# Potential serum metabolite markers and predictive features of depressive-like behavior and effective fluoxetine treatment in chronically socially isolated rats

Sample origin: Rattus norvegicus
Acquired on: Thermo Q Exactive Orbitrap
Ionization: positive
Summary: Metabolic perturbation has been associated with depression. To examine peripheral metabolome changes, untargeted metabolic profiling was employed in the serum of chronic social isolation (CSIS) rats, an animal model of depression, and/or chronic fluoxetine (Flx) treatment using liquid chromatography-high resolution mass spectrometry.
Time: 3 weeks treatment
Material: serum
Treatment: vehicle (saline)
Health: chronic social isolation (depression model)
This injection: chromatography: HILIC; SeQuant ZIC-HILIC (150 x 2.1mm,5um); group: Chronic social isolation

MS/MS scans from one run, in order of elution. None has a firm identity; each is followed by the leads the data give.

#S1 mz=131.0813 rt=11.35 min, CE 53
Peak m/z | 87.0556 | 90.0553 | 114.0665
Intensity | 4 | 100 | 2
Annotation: No confident formula. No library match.

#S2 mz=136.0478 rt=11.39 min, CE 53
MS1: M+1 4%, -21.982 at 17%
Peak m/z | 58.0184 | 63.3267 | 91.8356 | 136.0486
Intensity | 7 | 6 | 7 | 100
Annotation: Composition C4H7N3NaO+; not identified further. Another ion of the same compound would help confirm this.

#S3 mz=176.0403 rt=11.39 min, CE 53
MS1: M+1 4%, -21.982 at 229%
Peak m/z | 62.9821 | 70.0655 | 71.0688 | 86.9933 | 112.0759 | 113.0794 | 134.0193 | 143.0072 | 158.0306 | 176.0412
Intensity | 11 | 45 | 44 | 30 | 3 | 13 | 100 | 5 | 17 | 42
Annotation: Precursor loses H2O to 158.0306. No confident formula. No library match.

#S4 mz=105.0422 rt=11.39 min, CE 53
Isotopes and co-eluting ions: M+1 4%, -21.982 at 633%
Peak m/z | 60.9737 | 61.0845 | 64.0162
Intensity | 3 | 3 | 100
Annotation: Best ion formula, uncertain: C4H6N2Na+.
Assigned peaks: 64.0162 = C2H3NNa+

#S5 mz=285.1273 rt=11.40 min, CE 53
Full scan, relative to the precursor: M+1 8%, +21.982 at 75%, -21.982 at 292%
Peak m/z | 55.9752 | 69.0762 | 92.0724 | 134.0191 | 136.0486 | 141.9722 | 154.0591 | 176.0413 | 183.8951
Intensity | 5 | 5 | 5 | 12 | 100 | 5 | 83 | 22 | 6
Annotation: Best ion formula, uncertain: C8H18N6NaO4+. Another ion of the same compound would help confirm this.
Assigned peaks: 154.0591 = C4H9N3NaO2+ | 136.0486 = C4H7N3NaO+

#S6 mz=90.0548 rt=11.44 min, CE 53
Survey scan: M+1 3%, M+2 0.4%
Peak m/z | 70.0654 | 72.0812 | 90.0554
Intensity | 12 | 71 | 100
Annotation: Composition C3H8NO2+; not identified further.

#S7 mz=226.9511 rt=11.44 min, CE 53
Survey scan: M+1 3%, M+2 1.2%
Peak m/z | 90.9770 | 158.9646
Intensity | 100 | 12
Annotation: Probably not a sample metabolite as such: salt cluster ion, C3HO4F3Na3+. A better scan would help confirm this.

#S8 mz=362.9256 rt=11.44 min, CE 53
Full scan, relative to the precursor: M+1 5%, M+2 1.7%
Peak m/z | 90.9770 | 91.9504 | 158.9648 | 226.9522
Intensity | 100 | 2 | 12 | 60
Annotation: Likely inorganic or metal-containing ion.

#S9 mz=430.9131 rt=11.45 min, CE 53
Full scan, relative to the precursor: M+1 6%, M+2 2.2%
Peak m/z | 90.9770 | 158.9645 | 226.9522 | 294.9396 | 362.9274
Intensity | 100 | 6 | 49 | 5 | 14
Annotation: Likely inorganic or metal-containing ion.

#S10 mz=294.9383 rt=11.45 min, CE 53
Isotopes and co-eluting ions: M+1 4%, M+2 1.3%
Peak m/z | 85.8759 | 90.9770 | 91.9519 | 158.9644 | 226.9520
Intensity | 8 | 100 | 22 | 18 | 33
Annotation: Likely inorganic or metal-containing ion.

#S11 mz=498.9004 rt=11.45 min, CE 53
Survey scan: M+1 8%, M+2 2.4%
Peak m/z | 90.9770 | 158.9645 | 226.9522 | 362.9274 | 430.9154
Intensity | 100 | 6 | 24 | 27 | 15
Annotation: Likely inorganic or metal-containing ion.

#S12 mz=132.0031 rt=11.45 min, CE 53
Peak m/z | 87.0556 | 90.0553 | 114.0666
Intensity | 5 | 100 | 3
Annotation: No confident formula. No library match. The spectrum may be mixed.

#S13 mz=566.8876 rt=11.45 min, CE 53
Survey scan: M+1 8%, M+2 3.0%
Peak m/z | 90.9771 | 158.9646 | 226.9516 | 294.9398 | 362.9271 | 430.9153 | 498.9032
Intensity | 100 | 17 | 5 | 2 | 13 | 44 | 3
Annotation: Likely inorganic or metal-containing ion.

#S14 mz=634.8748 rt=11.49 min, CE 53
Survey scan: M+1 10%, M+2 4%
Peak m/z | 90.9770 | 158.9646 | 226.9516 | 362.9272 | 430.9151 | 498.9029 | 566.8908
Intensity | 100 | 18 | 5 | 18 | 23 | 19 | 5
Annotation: Likely inorganic or metal-containing ion.

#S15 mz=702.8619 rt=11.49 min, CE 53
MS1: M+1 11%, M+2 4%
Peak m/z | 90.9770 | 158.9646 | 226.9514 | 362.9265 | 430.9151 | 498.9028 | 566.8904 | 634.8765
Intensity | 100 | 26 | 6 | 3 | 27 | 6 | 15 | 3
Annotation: Probably not a sample metabolite as such: salt cluster ion, C10H10O20Na11+.

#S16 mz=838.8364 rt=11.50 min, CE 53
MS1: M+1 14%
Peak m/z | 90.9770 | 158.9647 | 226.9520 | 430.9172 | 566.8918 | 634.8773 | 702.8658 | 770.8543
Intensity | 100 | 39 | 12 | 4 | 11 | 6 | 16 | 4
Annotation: Probably not a sample metabolite as such: salt cluster ion, C12H8O20F6Na11+.

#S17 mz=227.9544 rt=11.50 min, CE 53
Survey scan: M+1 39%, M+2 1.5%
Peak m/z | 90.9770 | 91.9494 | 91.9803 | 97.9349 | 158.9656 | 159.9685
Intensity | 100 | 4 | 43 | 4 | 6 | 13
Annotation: Likely inorganic or metal-containing ion.

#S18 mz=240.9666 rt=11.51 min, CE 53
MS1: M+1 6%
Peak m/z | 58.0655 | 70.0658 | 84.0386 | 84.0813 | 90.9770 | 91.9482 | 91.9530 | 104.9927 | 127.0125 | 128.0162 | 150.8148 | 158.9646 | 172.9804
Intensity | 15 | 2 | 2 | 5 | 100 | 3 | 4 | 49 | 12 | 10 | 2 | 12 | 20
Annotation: Probably not a sample metabolite as such: salt cluster ion, C4H3O4F3Na3+.

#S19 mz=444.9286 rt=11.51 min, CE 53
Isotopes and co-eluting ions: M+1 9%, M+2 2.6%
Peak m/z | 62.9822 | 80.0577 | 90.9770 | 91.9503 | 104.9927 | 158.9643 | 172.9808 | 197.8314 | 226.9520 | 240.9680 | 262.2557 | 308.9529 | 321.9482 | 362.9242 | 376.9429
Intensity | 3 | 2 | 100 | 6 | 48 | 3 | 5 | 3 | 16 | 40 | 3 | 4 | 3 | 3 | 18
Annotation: Likely inorganic or metal-containing ion.
